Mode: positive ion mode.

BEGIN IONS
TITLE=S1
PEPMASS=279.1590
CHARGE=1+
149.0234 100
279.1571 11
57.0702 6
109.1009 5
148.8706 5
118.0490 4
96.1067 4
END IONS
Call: Ion C16H23O4+, likely [M+H]+ of C16H22O4; structure open. Class: Benzene and substituted derivatives. Confidence 0.97. tR 24.6 min.
Fragment ions: 57.0702 C4H9+; 109.1009 C8H13+; 149.0234 C8H5O3+; 279.1571 C16H23O4+ precursor
Candidates for C16H22O4 [M+H]+, with the chance of each: Dibutyl phthalate, CCCCOC(=O)c1ccccc1C(=O)OCCCC (30%); Diisobutyl phthalate, CC(C)COC(=O)c1ccccc1C(=O)OCC(C)C (6%); none of these (64%)

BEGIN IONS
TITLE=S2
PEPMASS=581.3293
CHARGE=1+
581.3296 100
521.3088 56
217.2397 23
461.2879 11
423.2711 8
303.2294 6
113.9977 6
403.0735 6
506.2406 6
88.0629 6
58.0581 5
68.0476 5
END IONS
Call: Ion C29H50NaO10+, likely [M+Na]+ of C29H50O10; structure open. A better scan would help confirm this. Confidence 0.93. tR 24.6 min.
Fragment ions: 303.2294 C18H32NaO2+; 423.2711 C22H40NaO6+; 461.2879 C25H42NaO6+; 521.3088 C27H46NaO8+ (C2H4O2 lost); 581.3296 C29H50NaO10+ precursor

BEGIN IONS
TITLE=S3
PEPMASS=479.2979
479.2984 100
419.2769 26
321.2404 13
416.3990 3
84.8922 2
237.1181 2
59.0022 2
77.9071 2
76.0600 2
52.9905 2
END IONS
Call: Ion C25H44NaO7+, likely [M+Na]+ of C25H44O7; structure open. A better scan would help confirm this. Confidence 0.87. tR 24.7 min.
Fragment ions: 321.2404 C18H34NaO3+; 419.2769 C23H40NaO5+ (C2H4O2 lost); 479.2984 C25H44NaO7+ precursor

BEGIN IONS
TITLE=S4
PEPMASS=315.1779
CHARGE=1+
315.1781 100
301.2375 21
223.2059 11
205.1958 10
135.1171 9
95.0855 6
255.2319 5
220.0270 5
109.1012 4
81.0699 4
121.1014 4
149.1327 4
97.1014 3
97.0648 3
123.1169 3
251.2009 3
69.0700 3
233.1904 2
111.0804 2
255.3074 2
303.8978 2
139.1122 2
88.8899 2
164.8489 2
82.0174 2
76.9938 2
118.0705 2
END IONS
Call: Fragments with one fitting formula: 149.1327 C11H17+, 139.1122 C9H15O+, 135.1171 C10H15+, 123.1169 C9H15+, 121.1014 C9H13+, 111.0804 C7H11O+, 109.1012 C8H13+, 97.1014 C7H13+, 97.0648 C6H9O+, 95.0855 C7H11+, 81.0699 C6H9+, 69.0700 C5H9+. tR 25.0 min.

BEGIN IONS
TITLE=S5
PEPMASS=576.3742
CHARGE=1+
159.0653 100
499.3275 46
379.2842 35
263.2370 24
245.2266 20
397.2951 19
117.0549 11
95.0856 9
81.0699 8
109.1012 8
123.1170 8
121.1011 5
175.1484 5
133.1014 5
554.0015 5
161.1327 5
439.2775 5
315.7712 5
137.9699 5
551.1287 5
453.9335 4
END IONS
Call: Tentatively 2,3-diacetyloxypropyl 9,10-diacetyloxyoctadecanoate, CCCCCCCCC(OC(C)=O)C(CCCCCCCC(=O)OCC(COC(C)=O)OC(C)=O)OC(C)=O or a related isomer (C29H50O10, [M+NH4]+). Confidence 0.52. tR 25.0 min.
Fragment ions: 81.0699 C6H9+; 95.0856 C7H11+; 109.1012 C8H13+; 117.0549 C5H9O3+; 121.1011 C9H13+; 123.1170 C9H15+; 133.1014 C10H13+; 159.0653 C7H11O4+; 161.1327 C12H17+; 175.1484 C13H19+; 245.2266 C18H29+; 263.2370 C18H31O+; 379.2842 C23H39O4+; 397.2951 C23H41O5+; 499.3275 C27H47O8+ (C2H7NO2 lost)
Candidates for C29H50O10 [M+NH4]+, with the chance of each: 2,3-diacetyloxypropyl 9,10-diacetyloxyoctadecanoate, CCCCCCCCC(OC(C)=O)C(CCCCCCCC(=O)OCC(COC(C)=O)OC(C)=O)OC(C)=O (30%); 1,3-diacetyloxypropan-2-yl 9,10-diacetyloxyoctadecanoate, CCCCCCCCC(OC(C)=O)C(CCCCCCCC(=O)OC(COC(C)=O)COC(C)=O)OC(C)=O (6%); none of these (64%)

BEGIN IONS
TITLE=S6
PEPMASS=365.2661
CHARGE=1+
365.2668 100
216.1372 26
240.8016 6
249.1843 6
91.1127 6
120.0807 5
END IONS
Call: Fragments with one fitting formula: 120.0807 C8H10N+. Often a marker: 120.0807 (phenylalanine immonium); isomers are possible. tR 25.1 min.

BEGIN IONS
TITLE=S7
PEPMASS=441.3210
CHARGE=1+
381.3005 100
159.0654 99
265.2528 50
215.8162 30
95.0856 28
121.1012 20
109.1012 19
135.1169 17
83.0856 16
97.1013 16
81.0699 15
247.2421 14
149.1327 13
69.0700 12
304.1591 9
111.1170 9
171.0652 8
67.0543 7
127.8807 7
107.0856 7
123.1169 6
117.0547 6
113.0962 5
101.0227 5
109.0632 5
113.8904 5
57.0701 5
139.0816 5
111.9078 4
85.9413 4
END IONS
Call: Ion C25H45O6+, likely [M+H]+ of C25H44O6; structure open. Class: Glycerolipids. Confidence 0.94. tR 25.1 min.
Fragment ions: 57.0701 C4H9+; 67.0543 C5H7+; 69.0700 C5H9+; 81.0699 C6H9+; 83.0856 C6H11+; 95.0856 C7H11+; 97.1013 C7H13+; 101.0227 C4H5O3+; 107.0856 C8H11+; 109.1012 C8H13+; 111.1170 C8H15+; 113.0962 C7H13O+; 117.0547 C5H9O3+; 121.1012 C9H13+; 123.1169 C9H15+; 135.1169 C10H15+; 149.1327 C11H17+; 159.0654 C7H11O4+; 171.0652 C8H11O4+; 247.2421 C18H31+; 265.2528 C18H33O+; 381.3005 C23H41O4+ (C2H4O2 lost)

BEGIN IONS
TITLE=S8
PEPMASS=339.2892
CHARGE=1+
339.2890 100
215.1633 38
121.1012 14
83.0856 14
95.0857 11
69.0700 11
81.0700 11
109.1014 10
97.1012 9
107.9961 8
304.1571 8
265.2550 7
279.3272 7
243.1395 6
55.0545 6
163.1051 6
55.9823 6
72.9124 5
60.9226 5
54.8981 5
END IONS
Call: Best ion formula, uncertain: C21H39O3+. tR 25.2 min.

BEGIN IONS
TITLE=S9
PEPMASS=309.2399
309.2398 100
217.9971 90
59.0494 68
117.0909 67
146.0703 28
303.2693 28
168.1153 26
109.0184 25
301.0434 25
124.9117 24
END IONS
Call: Ion formula C17H34NaO3+; adduct and structure open. Another ion of the same compound would help confirm this. tR 25.2 min.

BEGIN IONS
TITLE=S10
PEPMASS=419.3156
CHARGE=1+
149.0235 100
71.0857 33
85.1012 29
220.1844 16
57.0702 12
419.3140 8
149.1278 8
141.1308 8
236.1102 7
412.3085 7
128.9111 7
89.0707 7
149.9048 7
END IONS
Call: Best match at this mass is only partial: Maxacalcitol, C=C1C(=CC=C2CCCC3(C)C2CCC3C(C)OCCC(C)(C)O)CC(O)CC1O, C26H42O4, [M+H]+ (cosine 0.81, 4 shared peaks). Tentative formulas, best first: C26H43O4+, score 0.75. If right, neutral C26H42O4, [M+H]+. If C26H43O4+: fragment formulas: 149.0235 C8H5O3+, 85.1012 C6H13+, 71.0857 C5H11+, 57.0702 C4H9+. tR 25.3 min.

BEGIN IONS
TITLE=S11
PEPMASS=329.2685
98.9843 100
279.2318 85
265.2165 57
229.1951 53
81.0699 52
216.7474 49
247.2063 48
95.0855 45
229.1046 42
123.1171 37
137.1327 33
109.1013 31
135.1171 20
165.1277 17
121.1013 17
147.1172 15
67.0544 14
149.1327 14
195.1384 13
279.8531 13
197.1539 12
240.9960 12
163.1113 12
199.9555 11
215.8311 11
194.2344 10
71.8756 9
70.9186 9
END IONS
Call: Ion C19H37O4+, likely [M+H]+ of C19H36O4; structure open. Confidence 0.84. tR 25.3 min.
Fragment ions: 67.0544 C5H7+; 81.0699 C6H9+; 95.0855 C7H11+; 109.1013 C8H13+; 121.1013 C9H13+; 123.1171 C9H15+; 135.1171 C10H15+; 137.1327 C10H17+; 147.1172 C11H15+; 149.1327 C11H17+; 163.1113 C11H15O+; 165.1277 C11H17O+; 197.1539 C12H21O2+; 229.1951 C17H25+; 247.2063 C17H27O+ (C2H10O3 lost); 265.2165 C17H29O2+ (C2H8O2 lost); 279.2318 C18H31O2+ (CH6O2 lost)

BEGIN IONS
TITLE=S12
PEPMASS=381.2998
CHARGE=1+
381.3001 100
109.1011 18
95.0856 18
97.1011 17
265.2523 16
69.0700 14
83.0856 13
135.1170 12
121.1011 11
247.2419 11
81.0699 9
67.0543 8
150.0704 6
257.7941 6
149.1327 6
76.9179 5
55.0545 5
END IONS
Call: Ion formula C23H41O4+; adduct and structure open. Class: Glycerolipids. A better scan would help confirm this. Confidence 0.96. tR 25.5 min.
Fragment ions: 55.0545 C4H7+; 67.0543 C5H7+; 69.0700 C5H9+; 81.0699 C6H9+; 83.0856 C6H11+; 95.0856 C7H11+; 97.1011 C7H13+; 109.1011 C8H13+; 121.1011 C9H13+; 135.1170 C10H15+; 149.1327 C11H17+; 247.2419 C18H31+; 265.2523 C18H33O+; 381.3001 C23H41O4+ precursor

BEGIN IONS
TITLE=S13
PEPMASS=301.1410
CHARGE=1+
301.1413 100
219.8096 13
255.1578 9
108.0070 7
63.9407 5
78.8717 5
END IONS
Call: Ion formula C16H22NaO4+; adduct and structure open. Another ion of the same compound would help confirm this. tR 25.5 min.

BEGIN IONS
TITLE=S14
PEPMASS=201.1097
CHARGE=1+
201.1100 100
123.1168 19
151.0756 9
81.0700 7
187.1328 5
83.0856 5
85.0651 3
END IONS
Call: Best ion formula, uncertain: C8H18NaO4+. This spectrum alone may not be enough to confirm it. tR 25.6 min.

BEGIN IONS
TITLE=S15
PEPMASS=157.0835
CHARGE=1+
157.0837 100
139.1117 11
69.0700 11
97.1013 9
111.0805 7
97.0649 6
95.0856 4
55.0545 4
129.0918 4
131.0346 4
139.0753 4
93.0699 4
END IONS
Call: Best ion formula, uncertain: C6H14NaO3+. This spectrum alone may not be enough to confirm it. tR 25.6 min.

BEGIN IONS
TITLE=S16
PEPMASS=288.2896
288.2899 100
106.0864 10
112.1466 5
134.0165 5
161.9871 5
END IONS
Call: Ion formula C17H38NO2+; adduct and structure open. tR 25.6 min.

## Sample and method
Source given for the study: environmental samples
Preparation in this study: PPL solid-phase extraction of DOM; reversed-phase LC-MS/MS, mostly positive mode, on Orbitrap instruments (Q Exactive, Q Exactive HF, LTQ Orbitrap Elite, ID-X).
Method: laboratory 24
Material: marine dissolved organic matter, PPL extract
Extract: PPL solid-phase extraction
Study: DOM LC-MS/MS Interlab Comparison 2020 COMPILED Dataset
